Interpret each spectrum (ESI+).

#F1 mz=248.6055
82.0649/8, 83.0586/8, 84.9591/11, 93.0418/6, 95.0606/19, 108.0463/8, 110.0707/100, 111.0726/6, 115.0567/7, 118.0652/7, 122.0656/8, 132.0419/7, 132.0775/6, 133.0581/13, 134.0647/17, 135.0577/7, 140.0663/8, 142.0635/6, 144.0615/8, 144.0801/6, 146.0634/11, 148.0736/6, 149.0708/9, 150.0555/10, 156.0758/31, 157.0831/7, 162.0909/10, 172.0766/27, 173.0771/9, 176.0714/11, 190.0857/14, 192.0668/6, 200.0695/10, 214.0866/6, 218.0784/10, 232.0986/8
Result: Formula: undetermined. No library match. RT = 40 s

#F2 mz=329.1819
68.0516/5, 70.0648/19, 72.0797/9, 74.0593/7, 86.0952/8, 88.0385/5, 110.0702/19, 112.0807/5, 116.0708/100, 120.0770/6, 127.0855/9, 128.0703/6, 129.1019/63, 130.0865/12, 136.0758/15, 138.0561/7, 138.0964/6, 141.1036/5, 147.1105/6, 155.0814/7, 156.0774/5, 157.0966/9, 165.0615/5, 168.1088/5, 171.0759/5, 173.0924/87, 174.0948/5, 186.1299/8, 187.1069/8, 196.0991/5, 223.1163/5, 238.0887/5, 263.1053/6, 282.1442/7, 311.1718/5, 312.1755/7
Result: C14H25N4O5+; most likely C14H24N4O5 as [M+H]+. No structure assigned. Estimated probability 0.83. RT = 181 s.
Peaks:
- 70.0648 C4H8N+
- 74.0593 C3H8NO+
- 88.0385 C3H6NO2+
- 116.0708 C5H10NO2+
- 120.0770 C3H10N3O2+
- 128.0703 C6H10NO2+
- 129.1019 C6H13N2O+
- 130.0865 C6H12NO2+ (C8H13N3O3 lost)
- 136.0758 C8H10NO+ (C6H15N3O4 lost)
- 155.0814 C7H11N2O2+ (C7H14N2O3 lost)
- 156.0774 C6H10N3O2+ (C8H15NO3 lost)
- 157.0966 C7H13N2O2+ (C7H12N2O3 lost)
- 171.0759 C7H11N2O3+ (C7H14N2O2 lost)
- 173.0924 C7H13N2O3+ (C7H12N2O2 lost)
- 187.1069 C8H15N2O3+ (C6H10N2O2 lost)
- 282.1442 C13H20N3O4+ (CH5NO lost)
- 311.1718 C14H23N4O4+ (H2O lost)
Candidates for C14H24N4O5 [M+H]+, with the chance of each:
- CC(C)C(NC(=O)CN)C(=O)NCC(=O)N1CCCC1C(=O)O (in silico), p=0.17
- none of these, p=0.83

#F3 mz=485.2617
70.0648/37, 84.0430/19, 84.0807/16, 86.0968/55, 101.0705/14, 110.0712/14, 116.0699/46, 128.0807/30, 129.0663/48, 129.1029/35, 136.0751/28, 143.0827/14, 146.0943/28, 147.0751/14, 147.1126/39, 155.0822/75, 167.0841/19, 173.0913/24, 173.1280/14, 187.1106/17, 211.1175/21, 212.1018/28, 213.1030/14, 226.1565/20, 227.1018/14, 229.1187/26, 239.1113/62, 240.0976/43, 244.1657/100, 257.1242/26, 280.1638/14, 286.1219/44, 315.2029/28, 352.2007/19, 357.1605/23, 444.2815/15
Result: Low-mass fragments fit 147.1126 C6H15N2O2+, 129.1029 C6H13N2O+, 129.0663 C5H9N2O2+, 110.0712 C5H8N3+, 101.0705 C4H9N2O+, 86.0968 C5H12N+, 84.0807 C5H10N+, 70.0648 C4H8N+. Commonly read as 86.0968 (leucine or isoleucine immonium), 84.0807 (lysine or pipecolate immonium), 70.0648 (proline immonium), though other structures fit. Formula: undetermined. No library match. RT = 206 s

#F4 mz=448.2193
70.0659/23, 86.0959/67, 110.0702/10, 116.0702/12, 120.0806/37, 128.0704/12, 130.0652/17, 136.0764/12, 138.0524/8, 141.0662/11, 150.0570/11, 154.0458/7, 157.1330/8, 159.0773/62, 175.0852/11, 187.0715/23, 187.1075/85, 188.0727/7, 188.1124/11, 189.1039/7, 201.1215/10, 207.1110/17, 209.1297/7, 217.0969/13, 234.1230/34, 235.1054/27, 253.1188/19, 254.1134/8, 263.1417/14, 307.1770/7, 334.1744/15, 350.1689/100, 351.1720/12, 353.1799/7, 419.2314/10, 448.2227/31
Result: Low-mass fragments fit 141.0662 C6H9N2O2+, 136.0764 C8H10NO+, 130.0652 C9H8N+, 128.0704 C6H10NO2+, 120.0806 C8H10N+, 116.0702 C5H10NO2+, 86.0959 C5H12N+. Commonly read as 130.0652 (indole methylene), 120.0806 (phenylalanine immonium), 86.0959 (leucine or isoleucine immonium), though other structures fit. Formula: undetermined. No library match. RT = 208 s

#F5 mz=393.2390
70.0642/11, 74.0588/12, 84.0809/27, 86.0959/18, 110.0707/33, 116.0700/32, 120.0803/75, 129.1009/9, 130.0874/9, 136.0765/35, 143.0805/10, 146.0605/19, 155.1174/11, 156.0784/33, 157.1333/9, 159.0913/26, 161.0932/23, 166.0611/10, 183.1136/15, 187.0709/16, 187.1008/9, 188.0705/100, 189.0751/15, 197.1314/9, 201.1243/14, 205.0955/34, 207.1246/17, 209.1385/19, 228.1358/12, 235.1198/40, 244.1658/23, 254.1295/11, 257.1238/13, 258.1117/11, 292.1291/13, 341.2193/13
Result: Low-mass fragments fit 159.0913 C10H11N2+, 157.1333 C8H17N2O+, 120.0803 C8H10N+, 116.0700 C5H10NO2+, 110.0707 C5H8N3+, 86.0959 C5H12N+, 84.0809 C5H10N+. Commonly read as 159.0913 (tryptophan immonium), 120.0803 (phenylalanine immonium), 110.0707 (histidine immonium), though other structures fit. Formula: undetermined. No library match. RT = 218 s

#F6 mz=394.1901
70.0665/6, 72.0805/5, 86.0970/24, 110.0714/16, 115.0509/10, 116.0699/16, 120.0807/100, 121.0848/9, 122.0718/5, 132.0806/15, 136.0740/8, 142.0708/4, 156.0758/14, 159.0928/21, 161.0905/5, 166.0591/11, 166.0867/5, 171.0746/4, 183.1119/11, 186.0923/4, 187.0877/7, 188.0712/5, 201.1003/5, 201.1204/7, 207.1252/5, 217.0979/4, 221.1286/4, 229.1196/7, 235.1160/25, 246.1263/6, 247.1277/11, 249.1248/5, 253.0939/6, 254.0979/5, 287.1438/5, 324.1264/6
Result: Low-mass fragments fit 166.0867 C9H12NO2+, 132.0806 C9H10N+, 120.0807 C8H10N+, 115.0509 C4H7N2O2+, 110.0714 C5H8N3+, 86.0970 C5H12N+. Commonly read as 120.0807 (phenylalanine immonium), 110.0714 (histidine immonium), 86.0970 (leucine or isoleucine immonium), though other structures fit. Formula: undetermined. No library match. RT = 220 s

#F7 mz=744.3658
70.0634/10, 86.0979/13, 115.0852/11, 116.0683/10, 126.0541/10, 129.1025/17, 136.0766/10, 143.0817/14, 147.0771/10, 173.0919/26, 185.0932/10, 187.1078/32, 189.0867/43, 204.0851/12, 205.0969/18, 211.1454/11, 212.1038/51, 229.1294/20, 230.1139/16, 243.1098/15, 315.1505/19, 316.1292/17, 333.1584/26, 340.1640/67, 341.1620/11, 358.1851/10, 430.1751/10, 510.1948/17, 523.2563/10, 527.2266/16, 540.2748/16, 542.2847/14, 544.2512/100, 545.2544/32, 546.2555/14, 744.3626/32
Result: Low-mass fragments fit 173.0919 C7H13N2O3+, 147.0771 C5H11N2O3+, 143.0817 C6H11N2O2+, 129.1025 C6H13N2O+. Formula: undetermined. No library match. RT = 227 s

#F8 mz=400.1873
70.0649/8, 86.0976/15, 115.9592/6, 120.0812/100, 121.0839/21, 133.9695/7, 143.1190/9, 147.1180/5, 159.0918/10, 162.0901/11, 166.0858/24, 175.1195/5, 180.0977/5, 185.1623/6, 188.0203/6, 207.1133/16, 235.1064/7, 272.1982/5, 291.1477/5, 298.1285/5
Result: [M+H]+ of C21H25N3O5; probably Phe-Ser-Phe, NC(Cc1ccccc1)C(=O)NC(CO)C(=O)NC(Cc1ccccc1)C(=O)O or a near isomer. Likely class: Polypeptides. Estimated probability 0.74. RT = 229 s.
Peaks:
- 70.0649 C4H8N+
- 120.0812 C8H10N+
- 159.0918 C10H11N2+
- 166.0858 C9H12NO2+
- 180.0977 C5H14N3O4+
- 207.1133 C11H15N2O2+ (C10H11NO3 lost)
Candidates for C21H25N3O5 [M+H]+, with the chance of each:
- Phe-Ser-Phe, NC(Cc1ccccc1)C(=O)NC(CO)C(=O)NC(Cc1ccccc1)C(=O)O, p=0.74
- none of these, p=0.26

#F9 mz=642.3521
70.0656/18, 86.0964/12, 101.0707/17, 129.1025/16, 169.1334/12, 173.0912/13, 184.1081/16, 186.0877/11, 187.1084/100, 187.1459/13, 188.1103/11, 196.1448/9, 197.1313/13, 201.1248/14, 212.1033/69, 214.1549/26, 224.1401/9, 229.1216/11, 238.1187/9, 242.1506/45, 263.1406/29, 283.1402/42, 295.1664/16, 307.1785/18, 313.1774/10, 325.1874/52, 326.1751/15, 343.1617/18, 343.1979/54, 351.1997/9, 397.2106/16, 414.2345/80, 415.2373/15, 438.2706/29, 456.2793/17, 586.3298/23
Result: Low-mass fragments fit 169.1334 C9H17N2O+, 129.1025 C6H13N2O+, 101.0707 C4H9N2O+, 86.0964 C5H12N+, 70.0656 C4H8N+. Commonly read as 70.0656 (proline immonium), though other structures fit. Formula: undetermined. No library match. RT = 232 s

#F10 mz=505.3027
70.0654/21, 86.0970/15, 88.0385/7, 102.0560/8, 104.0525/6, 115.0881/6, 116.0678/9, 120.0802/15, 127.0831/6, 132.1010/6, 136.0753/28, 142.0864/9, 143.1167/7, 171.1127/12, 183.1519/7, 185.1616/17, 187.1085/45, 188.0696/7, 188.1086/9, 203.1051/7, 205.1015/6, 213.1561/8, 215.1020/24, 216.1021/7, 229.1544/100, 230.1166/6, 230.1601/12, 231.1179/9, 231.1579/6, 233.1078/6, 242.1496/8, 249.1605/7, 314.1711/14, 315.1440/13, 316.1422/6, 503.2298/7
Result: Best ion formula, uncertain: C26H41N4O6+. Estimated probability 0.66. RT = 239 s.
Peaks:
- 70.0654 C4H8N+
- 86.0970 C5H12N+
- 88.0385 C3H6NO2+
- 120.0802 C8H10N+
- 136.0753 C8H10NO+
- 142.0864 C7H12NO2+
- 171.1127 C8H15N2O2+
- 187.1085 C8H15N2O3+
- 205.1015 C16H13+
- 215.1020 C9H15N2O4+
- 216.1021 C13H14NO2+
- 229.1544 C11H21N2O3+
- 231.1179 C18H15+
- 233.1078 C16H13N2+
- 242.1496 C11H20N3O3+
- 249.1605 C14H21N2O2+
- 314.1711 C14H24N3O5+ (C12H17NO lost)
- 315.1440 C16H19N4O3+ (C10H22O3 lost)
Candidates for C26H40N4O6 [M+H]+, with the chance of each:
- CCC(C)C(NC(=O)C1CCCN1C(=O)C(NC(=O)C(N)Cc1ccc(O)cc1)C(C)CC)C(=O)O, p=0.21
- none of these, p=0.79

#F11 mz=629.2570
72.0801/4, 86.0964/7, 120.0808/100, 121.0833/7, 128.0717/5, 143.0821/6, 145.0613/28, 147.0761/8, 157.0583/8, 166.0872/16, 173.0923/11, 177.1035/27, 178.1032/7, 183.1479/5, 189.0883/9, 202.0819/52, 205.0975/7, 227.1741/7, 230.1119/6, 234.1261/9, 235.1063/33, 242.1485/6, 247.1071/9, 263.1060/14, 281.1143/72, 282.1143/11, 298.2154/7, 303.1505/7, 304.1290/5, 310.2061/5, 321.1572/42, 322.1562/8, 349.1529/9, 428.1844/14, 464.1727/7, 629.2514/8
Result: Low-mass fragments fit 173.0923 C7H13N2O3+, 147.0761 C5H11N2O3+, 145.0613 C5H9N2O3+, 143.0821 C6H11N2O2+, 120.0808 C8H10N+, 86.0964 C5H12N+. Commonly read as 120.0808 (phenylalanine immonium), though other structures fit. Formula: undetermined. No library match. RT = 240 s

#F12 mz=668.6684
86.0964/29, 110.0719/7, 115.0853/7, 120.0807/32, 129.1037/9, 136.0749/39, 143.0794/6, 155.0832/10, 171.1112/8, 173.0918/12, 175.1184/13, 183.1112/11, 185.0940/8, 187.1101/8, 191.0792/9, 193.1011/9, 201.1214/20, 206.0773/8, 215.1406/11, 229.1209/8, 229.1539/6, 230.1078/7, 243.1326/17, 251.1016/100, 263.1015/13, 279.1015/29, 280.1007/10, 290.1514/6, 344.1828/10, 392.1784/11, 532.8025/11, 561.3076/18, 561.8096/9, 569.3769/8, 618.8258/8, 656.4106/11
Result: Low-mass fragments fit 173.0918 C7H13N2O3+, 120.0807 C8H10N+, 86.0964 C5H12N+. Commonly read as 120.0807 (phenylalanine immonium), 86.0964 (leucine or isoleucine immonium), though other structures fit. Formula: undetermined. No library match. RT = 248 s

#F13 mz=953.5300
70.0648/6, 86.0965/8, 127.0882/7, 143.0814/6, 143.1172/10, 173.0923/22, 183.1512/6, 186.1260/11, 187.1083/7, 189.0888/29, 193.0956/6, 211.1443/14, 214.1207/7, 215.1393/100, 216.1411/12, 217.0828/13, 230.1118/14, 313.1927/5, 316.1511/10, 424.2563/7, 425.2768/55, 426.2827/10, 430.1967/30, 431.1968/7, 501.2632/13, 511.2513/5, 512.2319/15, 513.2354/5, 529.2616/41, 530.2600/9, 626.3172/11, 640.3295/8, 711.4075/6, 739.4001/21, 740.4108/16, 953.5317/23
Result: [M+H]+ of C43H72N10O14; a weak lead is CC(C)CC(NC(=O)C(N)CC(N)=O)C(=O)NC(CCC(=O)O)C(=O)NC(C(=O)NC(CO)C(=O)N1CCCC1C(=O)N1CCCC1C(=O)NC(C(=O)NC(C(=O)O)C(C)C)C(C)C)C(C)C or something close to it. Estimated probability 0.51. RT = 255 s.
Peaks:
- 70.0648 C4H8N+
- 86.0965 C5H12N+
- 143.0814 C6H11N2O2+
- 143.1172 C7H15N2O+
- 173.0923 C7H13N2O3+
- 187.1083 C8H15N2O3+
- 189.0888 C8H9N6+
- 211.1443 C11H19N2O2+
- 215.1393 C10H19N2O3+
- 430.1967 C22H28N3O6+
- 953.5317 C43H73N10O14+ precursor

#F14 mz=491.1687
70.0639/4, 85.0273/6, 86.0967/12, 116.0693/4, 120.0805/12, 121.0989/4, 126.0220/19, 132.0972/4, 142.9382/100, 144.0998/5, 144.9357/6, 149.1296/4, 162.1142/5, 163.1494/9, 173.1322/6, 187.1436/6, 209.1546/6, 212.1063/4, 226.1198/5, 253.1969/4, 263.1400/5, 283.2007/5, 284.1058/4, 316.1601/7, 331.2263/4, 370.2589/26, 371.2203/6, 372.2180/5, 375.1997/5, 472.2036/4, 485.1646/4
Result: Low-mass fragments fit 173.1322 C13H17+, 120.0805 C8H10N+, 86.0967 C5H12N+. Formula: undetermined. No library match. RT = 259 s

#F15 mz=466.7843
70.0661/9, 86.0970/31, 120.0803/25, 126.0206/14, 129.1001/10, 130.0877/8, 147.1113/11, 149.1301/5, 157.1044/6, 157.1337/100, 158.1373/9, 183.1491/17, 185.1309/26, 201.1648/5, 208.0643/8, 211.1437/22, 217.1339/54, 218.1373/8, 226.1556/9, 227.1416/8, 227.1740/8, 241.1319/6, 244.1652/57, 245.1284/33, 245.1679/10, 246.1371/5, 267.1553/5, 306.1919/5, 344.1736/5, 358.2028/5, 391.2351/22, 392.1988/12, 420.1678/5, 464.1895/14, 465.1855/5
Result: Low-mass fragments fit 157.1337 C8H17N2O+, 120.0803 C8H10N+, 86.0970 C5H12N+. Commonly read as 120.0803 (phenylalanine immonium), 86.0970 (leucine or isoleucine immonium), though other structures fit. Formula: undetermined. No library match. RT = 268 s

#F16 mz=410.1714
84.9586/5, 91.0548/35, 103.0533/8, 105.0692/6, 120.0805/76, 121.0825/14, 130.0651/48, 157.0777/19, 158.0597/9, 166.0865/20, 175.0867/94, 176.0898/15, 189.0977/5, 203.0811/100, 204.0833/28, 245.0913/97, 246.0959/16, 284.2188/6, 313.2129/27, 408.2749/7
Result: C22H24N3O5+; most likely C22H23N3O5 as [M+H]+. No structure assigned. Likely class: Carboxylic acids and derivatives. Estimated probability 0.79. RT = 268 s.
Peaks:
- 91.0548 C7H7+
- 103.0533 C8H7+
- 105.0692 C8H9+
- 120.0805 C8H10N+
- 130.0651 C9H8N+
- 158.0597 C10H8NO+
- 166.0865 C9H12NO2+
- 175.0867 C10H11N2O+
- 203.0811 C11H11N2O2+
- 245.0913 C13H13N2O3+ (C9H11NO2 lost)
Candidates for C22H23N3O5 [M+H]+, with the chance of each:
- O=C(CC1NC(=O)C(Cc2ccccc2)NC1=O)NC(Cc1ccccc1)C(=O)O (in silico), p=0.17
- none of these, p=0.83

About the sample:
Source: Acinonyx jubatus
Mass spectrometer: maXis
Preparation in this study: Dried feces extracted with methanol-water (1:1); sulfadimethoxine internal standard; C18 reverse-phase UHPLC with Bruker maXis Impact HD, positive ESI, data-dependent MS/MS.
Health: healthy
Method: C18 positive ESI maXis
Material: feces
Time: revert
Dataset: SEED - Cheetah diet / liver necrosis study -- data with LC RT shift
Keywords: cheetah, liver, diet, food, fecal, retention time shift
